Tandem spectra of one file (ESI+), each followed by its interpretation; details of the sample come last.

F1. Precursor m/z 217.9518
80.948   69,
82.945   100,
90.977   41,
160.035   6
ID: Reads as inorganic or metal-containing ion. RT 0.2 min.

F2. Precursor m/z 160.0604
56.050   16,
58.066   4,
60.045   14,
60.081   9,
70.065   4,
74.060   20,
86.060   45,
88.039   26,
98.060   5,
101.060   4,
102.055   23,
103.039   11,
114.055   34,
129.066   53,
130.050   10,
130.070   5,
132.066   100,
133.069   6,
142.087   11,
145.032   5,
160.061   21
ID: Neutral losses: CO to 132.066, CH2O2 to 114.055, C2H2O3 to 86.060, C3H2O3 to 74.060. Ion formula C6H10NO4+; adduct and structure open. RT 0.4 min.
Possible structures (probability): N-(2-hydroxyethyl)iminodiacetic acid, O=C(O)CN(CCO)CC(=O)O as [M+H-H2O]+, p=26% | 2-(2-oxomorpholin-4-yl)acetic acid, O=C(O)CN1CCOC(=O)C1 as [M+H]+, p=5% | none of these, p=69%

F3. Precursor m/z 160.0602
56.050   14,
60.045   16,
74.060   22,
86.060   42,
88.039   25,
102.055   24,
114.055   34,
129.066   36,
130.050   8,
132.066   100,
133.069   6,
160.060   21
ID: Neutral losses: CO to 132.066, CH2O2 to 114.055, C2H2O3 to 86.060, C3H2O3 to 74.060. Ion formula C6H10NO4+; adduct and structure open. RT 0.7 min.
Possible structures (probability): N-(2-hydroxyethyl)iminodiacetic acid, O=C(O)CN(CCO)CC(=O)O as [M+H-H2O]+, p=26% | 2-(2-oxomorpholin-4-yl)acetic acid, O=C(O)CN1CCOC(=O)C1 as [M+H]+, p=5% | none of these, p=69%

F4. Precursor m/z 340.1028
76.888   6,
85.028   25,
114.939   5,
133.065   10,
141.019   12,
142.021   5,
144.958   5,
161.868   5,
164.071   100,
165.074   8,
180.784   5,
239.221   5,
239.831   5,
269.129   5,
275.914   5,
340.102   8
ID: Neutral losses: C6H8O6 to 164.071. By mass alone: 141.019 C6H5O4+, 85.028 C4H5O2+. Ranked ion formulas (unconfirmed): C15H18NO8+ 0.80. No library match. RT 2.5 min.

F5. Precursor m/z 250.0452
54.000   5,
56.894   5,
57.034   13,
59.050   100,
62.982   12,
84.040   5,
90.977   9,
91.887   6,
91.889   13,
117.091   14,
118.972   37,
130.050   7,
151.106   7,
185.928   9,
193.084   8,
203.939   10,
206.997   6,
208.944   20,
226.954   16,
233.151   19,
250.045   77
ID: By mass alone: 130.050 C5H8NO3+, 59.050 C3H7O+, 57.034 C3H5O+. No formula scored well. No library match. RT 2.8 min.

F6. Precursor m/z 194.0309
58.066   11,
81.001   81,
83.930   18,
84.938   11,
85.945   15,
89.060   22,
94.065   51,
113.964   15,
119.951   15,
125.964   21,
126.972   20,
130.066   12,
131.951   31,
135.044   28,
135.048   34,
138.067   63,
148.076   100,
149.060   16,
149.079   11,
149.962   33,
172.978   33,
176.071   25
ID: By mass alone: 89.060 C4H9O2+. Commonly read as 89.060 (polyethylene glycol unit), though other structures fit. No formula scored well. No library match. RT 2.9 min.

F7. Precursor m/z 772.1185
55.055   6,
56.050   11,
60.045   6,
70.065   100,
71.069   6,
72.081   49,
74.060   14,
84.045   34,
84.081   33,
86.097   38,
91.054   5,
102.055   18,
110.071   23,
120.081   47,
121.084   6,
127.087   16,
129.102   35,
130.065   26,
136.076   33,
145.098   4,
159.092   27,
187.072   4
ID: By mass alone: 129.102 C6H13N2O+, 120.081 C8H10N+, 86.097 C5H12N+, 72.081 C4H10N+, 70.065 C4H8N+. Commonly read as 120.081 (phenylalanine immonium), 86.097 (leucine or isoleucine immonium), 70.065 (proline immonium), though other structures fit. No formula scored well. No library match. RT 3.7 min.

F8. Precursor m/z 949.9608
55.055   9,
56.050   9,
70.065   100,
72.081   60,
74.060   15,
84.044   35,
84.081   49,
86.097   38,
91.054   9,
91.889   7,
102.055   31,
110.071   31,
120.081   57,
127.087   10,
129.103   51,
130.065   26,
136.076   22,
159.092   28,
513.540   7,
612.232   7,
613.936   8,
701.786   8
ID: By mass alone: 129.103 C6H13N2O+, 120.081 C8H10N+, 84.081 C5H10N+, 72.081 C4H10N+, 70.065 C4H8N+. Commonly read as 120.081 (phenylalanine immonium), 84.081 (lysine or pipecolate immonium), 70.065 (proline immonium), though other structures fit. No formula scored well. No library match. RT 3.8 min.

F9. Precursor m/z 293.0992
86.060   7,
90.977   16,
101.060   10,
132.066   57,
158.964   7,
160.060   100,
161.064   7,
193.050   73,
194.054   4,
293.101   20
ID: Ion C10H17N2O8+, likely [M+H]+ of C10H16N2O8; structure open. RT 3.9 min.

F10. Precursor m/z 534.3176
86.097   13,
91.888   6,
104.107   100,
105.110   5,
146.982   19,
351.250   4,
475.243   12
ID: A weak lead: LPC 16:0;O, C24H50NO8P, [M+Na]+. RT 4.1 min.

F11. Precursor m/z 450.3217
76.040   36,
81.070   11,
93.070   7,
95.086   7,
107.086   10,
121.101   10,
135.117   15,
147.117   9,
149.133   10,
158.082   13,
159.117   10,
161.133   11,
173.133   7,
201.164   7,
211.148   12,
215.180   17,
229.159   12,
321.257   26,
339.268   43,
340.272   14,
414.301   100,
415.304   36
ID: Neutral losses: 2 H2O to 414.301. [M+H]+ of C26H43NO5: Glycoursodeoxycholic acid, CC(CCC(=O)NCC(=O)O)C1CCC2C3C(O)CC4CC(O)CCC4(C)C3CCC12C, or an isomer much like it. Class: Steroids and steroid derivatives. This scan alone may not settle the call. RT 4.4 min.
Possible structures for C26H43NO5 [M+H]+ (probability): Glycoursodeoxycholic acid, CC(CCC(=O)NCC(=O)O)C1CCC2C3C(O)CC4CC(O)CCC4(C)C3CCC12C, p=36% | glycodeoxycholic acid, CC(CCC(=O)NCC(=O)O)C1CCC2C3CCC4CC(O)CCC4(C)C3CC(O)C12C, p=6% | Glycohyodeoxycholic acid, CC(CCC(=O)NCC(=O)O)C1CCC2C3CC(O)C4CC(O)CCC4(C)C3CCC12C, p=5% | none of these, p=53%

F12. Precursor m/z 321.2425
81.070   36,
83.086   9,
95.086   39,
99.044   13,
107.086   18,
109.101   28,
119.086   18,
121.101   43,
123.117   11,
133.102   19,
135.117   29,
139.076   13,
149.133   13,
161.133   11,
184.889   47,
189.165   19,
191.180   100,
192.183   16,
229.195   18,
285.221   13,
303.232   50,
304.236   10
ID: Neutral losses: H2O to 303.232, 2 H2O to 285.221. Ion C20H33O3+, likely [M+H]+ of C20H32O3; structure open. RT 4.5 min.

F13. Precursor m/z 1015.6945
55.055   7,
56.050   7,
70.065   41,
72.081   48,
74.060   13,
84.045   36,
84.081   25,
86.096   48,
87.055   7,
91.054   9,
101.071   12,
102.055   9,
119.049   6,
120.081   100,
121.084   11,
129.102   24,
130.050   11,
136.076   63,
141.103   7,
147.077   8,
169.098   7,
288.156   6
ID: By mass alone: 136.076 C8H10NO+, 120.081 C8H10N+, 86.096 C5H12N+, 72.081 C4H10N+, 70.065 C4H8N+. Commonly read as 136.076 (tyrosine immonium), 120.081 (phenylalanine immonium), 86.096 (leucine or isoleucine immonium), though other structures fit. No formula scored well. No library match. RT 4.6 min.

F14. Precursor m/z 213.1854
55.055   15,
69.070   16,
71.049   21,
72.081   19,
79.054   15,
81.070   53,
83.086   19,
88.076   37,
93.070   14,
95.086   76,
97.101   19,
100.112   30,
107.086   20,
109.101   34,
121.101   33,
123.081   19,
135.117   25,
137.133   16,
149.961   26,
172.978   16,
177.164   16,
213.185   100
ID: Neutral losses: 2 H2O to 177.164. By mass alone: 109.101 C8H13+, 95.086 C7H11+, 83.086 C6H11+, 81.070 C6H9+, 71.049 C4H7O+. No formula scored well. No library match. RT 4.7 min.

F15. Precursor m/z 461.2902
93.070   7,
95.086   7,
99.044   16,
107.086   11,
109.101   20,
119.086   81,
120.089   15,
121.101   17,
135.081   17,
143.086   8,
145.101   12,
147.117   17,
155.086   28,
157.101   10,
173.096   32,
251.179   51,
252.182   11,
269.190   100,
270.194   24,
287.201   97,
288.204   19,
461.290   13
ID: Ion C27H41O6+, likely [M+H]+ of C27H40O6; structure open. RT 4.7 min.

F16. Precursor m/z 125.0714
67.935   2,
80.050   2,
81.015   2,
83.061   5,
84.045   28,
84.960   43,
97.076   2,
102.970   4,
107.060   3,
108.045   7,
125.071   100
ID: Neutral losses: NH3 to 108.045, C2H2O to 83.061. Best ion formula, uncertain: C6H9N2O+. RT 5.2 min.

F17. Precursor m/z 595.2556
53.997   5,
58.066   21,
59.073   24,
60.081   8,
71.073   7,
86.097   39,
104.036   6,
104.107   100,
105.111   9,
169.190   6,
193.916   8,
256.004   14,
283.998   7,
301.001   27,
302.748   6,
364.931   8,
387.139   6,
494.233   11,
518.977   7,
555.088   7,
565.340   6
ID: By mass alone: 104.107 C5H14NO+, 86.097 C5H12N+, 60.081 C3H10N+, 58.066 C3H8N+. Commonly read as 104.107 (choline), 86.097 (leucine or isoleucine immonium), though other structures fit. No formula scored well. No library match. RT 5.2 min.

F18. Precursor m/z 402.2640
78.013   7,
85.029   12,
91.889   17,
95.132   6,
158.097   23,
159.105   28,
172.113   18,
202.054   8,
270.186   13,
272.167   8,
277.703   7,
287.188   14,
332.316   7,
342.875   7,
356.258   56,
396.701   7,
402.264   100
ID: Neutral losses: CH2O2 to 356.258. Ion C24H36NO4+, likely [M+H]+ of C24H35NO4; structure open. This scan alone may not settle the call. RT 5.6 min.

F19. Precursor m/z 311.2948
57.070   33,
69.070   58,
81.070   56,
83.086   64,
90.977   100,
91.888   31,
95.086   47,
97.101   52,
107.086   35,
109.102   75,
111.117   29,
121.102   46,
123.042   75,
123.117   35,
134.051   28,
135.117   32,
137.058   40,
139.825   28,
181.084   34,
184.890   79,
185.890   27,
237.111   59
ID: Ion formula C20H39O2+; adduct and structure open. RT 6.4 min.

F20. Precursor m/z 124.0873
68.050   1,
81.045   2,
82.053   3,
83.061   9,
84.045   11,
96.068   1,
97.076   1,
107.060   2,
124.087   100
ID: Neutral losses: NH3 to 107.060. Ion formula C6H10N3+; adduct and structure open. RT 6.8 min.

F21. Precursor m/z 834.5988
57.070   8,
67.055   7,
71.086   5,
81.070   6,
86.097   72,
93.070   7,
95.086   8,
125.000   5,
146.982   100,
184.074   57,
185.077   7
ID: Ion C46H86NNaO8P+, likely [M+Na]+ of C46H86NO8P; structure open. Class: Glycerophospholipids. RT 6.9 min.

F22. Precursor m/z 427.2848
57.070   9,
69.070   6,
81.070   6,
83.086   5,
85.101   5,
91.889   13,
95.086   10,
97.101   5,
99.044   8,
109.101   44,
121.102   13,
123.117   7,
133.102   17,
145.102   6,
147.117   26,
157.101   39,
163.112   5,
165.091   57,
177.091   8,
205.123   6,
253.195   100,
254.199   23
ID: Ion C27H39O4+, likely [M+H]+ of C27H38O4; structure open. Class: Steroids and steroid derivatives. RT 6.9 min.

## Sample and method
Organism or sample type: Homo sapiens
MS platform: Q Exactive
Study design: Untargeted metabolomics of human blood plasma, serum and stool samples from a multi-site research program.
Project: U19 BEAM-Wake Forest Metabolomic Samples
Tags: Serum, Plasma, Fecal
